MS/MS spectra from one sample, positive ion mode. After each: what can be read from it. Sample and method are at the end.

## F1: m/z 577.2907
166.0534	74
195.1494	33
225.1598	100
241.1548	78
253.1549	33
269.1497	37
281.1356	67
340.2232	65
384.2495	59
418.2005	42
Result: No confident match or formula. Eluted at 4.9 min.

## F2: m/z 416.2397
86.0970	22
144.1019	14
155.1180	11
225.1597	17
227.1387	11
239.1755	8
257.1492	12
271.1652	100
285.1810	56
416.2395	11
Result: Likely formula C19H33N3O7 ([M+H]+, ion C19H34N3O7+). This scan alone may not settle the call. Eluted at 4.8 min.

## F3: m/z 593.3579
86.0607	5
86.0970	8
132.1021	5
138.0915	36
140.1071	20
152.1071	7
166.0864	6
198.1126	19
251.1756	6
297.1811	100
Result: The ion at 297.1811 would be the monomer if this is a proton-bound dimer. Fragments with one fitting formula: 86.0970 C5H12N+, 86.0607 C4H8NO+. Tentative formulas, best first: C35H49N2O6+, score 0.15. Eluted at 4.9 min.

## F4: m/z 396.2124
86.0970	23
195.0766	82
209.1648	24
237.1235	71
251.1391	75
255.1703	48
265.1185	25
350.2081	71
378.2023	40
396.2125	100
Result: Neutral losses: H2O to 378.2023, CH2O2 to 350.2081. Likely formula C19H29N3O6 ([M+H]+, ion C19H30N3O6+). This scan alone may not settle the call. Eluted at 4.9 min.

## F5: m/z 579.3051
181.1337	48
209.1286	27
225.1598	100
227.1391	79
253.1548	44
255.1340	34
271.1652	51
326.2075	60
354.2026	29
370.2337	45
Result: No annotation. Eluted at 4.7 min.

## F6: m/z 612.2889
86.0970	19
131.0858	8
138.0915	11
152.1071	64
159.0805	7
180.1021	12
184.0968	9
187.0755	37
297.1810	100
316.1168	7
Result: Fragments with one fitting formula: 131.0858 C10H11+, 86.0970 C5H12N+. Eluted at 4.9 min.

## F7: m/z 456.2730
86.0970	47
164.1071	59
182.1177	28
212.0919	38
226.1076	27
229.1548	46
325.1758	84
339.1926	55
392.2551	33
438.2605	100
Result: Ion formula probably C22H38N3O7+. This scan alone may not settle the call. Eluted at 4.7 min.

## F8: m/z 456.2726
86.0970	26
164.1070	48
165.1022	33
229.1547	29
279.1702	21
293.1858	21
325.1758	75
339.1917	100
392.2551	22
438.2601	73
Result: Neutral losses: CH2O2 + H2O to 392.2551. Ion formula probably C22H38N3O7+. This scan alone may not settle the call. Eluted at 4.8 min.

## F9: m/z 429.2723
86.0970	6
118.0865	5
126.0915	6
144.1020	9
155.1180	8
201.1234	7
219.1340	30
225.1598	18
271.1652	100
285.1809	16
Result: Ion formula probably C20H37N4O6+. This scan alone may not settle the call. Eluted at 4.7 min.

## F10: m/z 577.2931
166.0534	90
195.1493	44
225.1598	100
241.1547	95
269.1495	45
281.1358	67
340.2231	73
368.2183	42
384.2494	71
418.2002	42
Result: No confident match or formula. Eluted at 4.8 min.

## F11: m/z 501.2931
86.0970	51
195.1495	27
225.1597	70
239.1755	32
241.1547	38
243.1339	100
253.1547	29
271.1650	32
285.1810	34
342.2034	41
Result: Fragments with one fitting formula: 86.0970 C5H12N+. Eluted at 4.8 min.

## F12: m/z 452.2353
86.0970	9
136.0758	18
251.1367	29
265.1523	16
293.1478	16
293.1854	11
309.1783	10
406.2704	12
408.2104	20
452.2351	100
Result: Likely formula C20H35N3O7 ([M+Na]+, ion C20H35N3NaO7+). This ion alone may not settle the call. Eluted at 4.9 min.

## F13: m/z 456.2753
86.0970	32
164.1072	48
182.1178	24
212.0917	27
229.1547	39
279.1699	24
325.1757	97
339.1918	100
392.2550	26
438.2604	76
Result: Fragments with one fitting formula: 86.0970 C5H12N+. Eluted at 4.8 min.

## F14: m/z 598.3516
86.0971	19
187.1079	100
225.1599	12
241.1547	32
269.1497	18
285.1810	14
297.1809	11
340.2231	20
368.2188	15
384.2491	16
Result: Fragments with one fitting formula: 86.0971 C5H12N+. Tentative formulas, best first: C30H52N3O7S+, score 0.11. Eluted at 4.8 min.

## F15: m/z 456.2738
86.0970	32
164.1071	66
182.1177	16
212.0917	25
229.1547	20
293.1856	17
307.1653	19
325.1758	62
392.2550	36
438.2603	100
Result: Ion formula probably C22H38N3O7+. This scan alone may not settle the call. Eluted at 4.9 min.

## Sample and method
Acquired on: Q Exactive
Preparation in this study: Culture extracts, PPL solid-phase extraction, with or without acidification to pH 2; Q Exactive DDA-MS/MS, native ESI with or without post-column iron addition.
Medium: iron-free medium
Run type: medium control
Extract: PPL SPE, acidified to pH 2
Dataset: Altermonas Iron Limiting Media Metabolomic Profling
Keywords: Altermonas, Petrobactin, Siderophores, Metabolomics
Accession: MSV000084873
